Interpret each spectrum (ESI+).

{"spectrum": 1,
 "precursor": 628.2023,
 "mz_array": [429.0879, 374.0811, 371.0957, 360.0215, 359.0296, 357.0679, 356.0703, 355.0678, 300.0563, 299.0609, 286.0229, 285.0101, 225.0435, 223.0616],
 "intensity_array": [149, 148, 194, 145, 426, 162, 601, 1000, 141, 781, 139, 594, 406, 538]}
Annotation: Reads as siloxane background ion. Estimated probability 0.95. RT = 12.4 min

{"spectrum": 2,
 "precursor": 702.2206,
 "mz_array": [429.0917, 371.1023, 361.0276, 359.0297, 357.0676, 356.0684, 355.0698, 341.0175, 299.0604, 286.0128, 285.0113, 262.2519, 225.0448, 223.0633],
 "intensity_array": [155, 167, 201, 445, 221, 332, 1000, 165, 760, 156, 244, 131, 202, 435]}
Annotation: Reads as siloxane background ion. Estimated probability 0.95. RT = 12.0 min

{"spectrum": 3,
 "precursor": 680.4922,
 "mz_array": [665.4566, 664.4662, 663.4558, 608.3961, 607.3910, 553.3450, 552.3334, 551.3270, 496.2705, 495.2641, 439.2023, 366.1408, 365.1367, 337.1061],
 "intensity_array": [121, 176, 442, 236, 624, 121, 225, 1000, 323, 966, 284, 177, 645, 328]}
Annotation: Candidate ion formulas, none certain: C42H66NO6+ (84% of fragment height). RT = 12.7 min

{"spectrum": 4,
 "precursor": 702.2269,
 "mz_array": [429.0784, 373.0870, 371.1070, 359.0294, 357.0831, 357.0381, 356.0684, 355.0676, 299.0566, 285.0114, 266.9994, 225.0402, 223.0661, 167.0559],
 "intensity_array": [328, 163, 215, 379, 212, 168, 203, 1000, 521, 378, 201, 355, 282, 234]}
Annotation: Reads as siloxane background ion. This scan alone may not settle the call. Estimated probability 0.80. RT = 12.8 min

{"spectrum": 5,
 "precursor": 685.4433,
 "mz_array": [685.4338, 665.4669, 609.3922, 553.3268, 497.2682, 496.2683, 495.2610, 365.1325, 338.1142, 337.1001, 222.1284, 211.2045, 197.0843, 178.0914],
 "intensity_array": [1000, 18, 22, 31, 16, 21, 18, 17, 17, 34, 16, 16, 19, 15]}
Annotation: Tentative composition C42H63NaO4P+. This ion alone may not settle the call. RT = 12.6 min

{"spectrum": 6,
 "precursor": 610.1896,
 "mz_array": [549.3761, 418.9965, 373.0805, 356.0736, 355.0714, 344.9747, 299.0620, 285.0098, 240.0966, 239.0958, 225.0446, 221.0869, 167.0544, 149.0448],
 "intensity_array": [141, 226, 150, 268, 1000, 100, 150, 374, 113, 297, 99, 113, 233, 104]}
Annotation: Reads as siloxane background ion. This scan alone may not settle the call. Estimated probability 0.88. RT = 12.1 min

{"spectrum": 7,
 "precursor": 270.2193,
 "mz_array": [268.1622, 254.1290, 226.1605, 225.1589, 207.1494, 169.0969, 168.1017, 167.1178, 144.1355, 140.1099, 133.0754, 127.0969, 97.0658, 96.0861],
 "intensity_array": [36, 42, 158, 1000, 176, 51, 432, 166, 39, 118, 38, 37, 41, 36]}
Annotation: Ion C14H28N3O2+, likely [M+H]+ of C14H27N3O2; structure open. Estimated probability 0.86. RT = 12.2 min.
Peaks:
- 225.1589 C12H21N2O2+ (loss of C2H7N)
- 207.1494 C12H19N2O+ (loss of C2H9NO)
- 169.0969 C8H13N2O2+ (loss of C6H15N)
- 168.1017 C9H14NO2+ (loss of C5H14N2)
- 167.1178 C9H15N2O+ (loss of C5H13NO)
- 97.0658 C6H9O+ (loss of C8H19N3O)

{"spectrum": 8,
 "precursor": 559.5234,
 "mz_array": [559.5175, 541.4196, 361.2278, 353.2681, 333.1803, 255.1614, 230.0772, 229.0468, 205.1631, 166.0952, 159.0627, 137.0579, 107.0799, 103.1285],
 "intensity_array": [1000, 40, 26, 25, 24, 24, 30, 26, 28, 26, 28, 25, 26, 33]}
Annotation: Composition C34H68N2NaO2+; not identified further. This ion alone may not settle the call. RT = 12.3 min

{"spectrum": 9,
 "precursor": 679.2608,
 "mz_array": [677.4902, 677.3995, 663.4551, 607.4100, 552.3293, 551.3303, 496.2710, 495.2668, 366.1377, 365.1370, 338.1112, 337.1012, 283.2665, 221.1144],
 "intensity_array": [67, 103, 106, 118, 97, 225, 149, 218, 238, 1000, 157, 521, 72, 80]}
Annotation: Not annotated. RT = 13.1 min

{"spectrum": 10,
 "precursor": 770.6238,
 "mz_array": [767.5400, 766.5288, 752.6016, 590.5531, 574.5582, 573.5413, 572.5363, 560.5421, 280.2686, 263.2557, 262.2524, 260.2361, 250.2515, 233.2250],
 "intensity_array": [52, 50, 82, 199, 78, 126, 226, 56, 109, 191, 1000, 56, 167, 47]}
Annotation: Likely the lipid HexCer 38:2;O3 (C44H83NO9, [M+H]+). This scan alone may not settle the call. Estimated probability 0.89. RT = 12.5 min.
Peaks:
- 752.6016 C44H82NO8+ (loss of H2O)
- 590.5531 C38H72NO3+ (loss of C6H12O6)
- 574.5582 C38H72NO2+ (loss of C6H12O7)
- 572.5363 C38H70NO2+ (loss of C6H14O7)
- 560.5421 C37H70NO2+
- 262.2524 C18H32N+
- 260.2361 C18H30N+
- 250.2515 C17H32N+
- 233.2250 C17H29+

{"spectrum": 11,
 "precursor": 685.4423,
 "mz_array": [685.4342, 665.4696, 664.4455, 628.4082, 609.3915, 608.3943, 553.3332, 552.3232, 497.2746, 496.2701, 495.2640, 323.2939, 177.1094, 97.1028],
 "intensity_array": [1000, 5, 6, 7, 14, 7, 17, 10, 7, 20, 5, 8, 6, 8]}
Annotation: Tentative composition C42H63NaO4P+. This ion alone may not settle the call. RT = 13.3 min

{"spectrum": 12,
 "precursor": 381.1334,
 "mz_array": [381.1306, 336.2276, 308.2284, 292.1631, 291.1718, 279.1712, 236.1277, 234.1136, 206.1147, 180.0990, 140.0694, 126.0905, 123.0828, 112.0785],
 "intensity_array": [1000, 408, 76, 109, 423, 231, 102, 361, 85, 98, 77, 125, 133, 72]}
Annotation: Unknown. RT = 11.9 min

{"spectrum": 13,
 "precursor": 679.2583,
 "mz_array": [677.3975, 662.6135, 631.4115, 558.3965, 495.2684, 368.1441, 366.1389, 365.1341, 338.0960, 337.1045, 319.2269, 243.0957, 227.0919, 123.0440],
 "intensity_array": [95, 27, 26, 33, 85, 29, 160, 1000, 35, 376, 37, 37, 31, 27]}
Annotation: Candidate ion formulas, none certain: C33H43O15+ (74% of fragment height). RT = 12.1 min

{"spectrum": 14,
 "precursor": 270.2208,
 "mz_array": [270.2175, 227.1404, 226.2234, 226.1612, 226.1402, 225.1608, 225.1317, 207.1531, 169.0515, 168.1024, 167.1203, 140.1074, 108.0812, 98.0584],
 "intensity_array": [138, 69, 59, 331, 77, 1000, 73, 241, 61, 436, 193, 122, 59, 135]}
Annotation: Tentative composition C14H28N3O2+. This scan alone may not settle the call. Estimated probability 0.83. RT = 12.1 min.
Peaks:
- 270.2175 precursor
- 225.1608 C12H21N2O2+ (loss of C2H7N)
- 168.1024 C9H14NO2+ (loss of C5H14N2)
- 140.1074 C8H14NO+ (loss of C6H14N2O)
- 108.0812 C7H10N+ (loss of C7H18N2O2)
- 98.0584 C5H8NO+ (loss of C9H20N2O)

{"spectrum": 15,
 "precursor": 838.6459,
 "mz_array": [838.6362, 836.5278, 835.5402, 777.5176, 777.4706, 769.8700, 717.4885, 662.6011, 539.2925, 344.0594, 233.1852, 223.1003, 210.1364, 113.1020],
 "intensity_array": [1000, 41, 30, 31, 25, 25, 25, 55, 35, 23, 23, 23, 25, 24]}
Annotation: Tentatively the lipid HexCer 40:1;O4 (C46H89NO10, [M+Na]+). This ion alone may not settle the call. Estimated probability 0.60. RT = 12.0 min.
Peaks:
- 838.6362 precursor
- 662.6011 C40H81NNaO4+ (loss of C6H8O6)
- 233.1852 C14H26NaO+

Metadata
Species named by the depositors: Colostethus panamansis
MS platform: maXis
This injection: setting: dorsal skin; extract: ethyl acetate; medium: R2A broth
Project: 3D molecular cartography of the Panamanian rocket frog Colostethus panamansis (Dendrobatidae)
